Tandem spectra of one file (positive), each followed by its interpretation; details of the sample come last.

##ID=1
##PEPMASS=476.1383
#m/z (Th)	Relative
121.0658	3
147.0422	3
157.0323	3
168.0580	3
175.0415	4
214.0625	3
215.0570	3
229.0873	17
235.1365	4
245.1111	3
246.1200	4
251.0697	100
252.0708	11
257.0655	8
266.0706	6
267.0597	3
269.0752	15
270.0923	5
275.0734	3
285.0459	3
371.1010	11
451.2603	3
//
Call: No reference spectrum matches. No confident formula. It comes off at 468 s.

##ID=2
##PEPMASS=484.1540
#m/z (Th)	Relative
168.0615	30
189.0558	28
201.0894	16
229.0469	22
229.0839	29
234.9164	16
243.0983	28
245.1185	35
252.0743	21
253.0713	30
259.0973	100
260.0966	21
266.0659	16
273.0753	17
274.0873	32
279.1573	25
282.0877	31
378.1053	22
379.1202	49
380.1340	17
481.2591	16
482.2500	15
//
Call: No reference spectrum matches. Formula candidates: C24H26N3O6S+ (92% of fragment height). It comes off at 499 s.

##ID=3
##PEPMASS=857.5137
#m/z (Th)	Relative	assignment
80.9133	9
138.0637	11
149.1268	10
165.9353	11
185.0177	8
186.8833	9
196.0573	9
207.0190	19	C8H9NaO3P+
209.9637	10
265.0063	10
281.0753	8	C8H19NaO7P+
283.0196	100	C6H13NaO9P+
297.1957	11
312.8052	9
344.1459	11
377.0476	10
457.0513	9
575.5074	16
597.4935	12
662.7704	9
708.2779	8
857.5184	46	C43H79NaO13P+ (precursor)
//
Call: Likely the lipid PI 34:2 (C43H79O13P, [M+Na]+). It comes off at 636 s.

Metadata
Acquired on: maXis 4G
Method: maXis 4G LC-MS
Run type: blank
Data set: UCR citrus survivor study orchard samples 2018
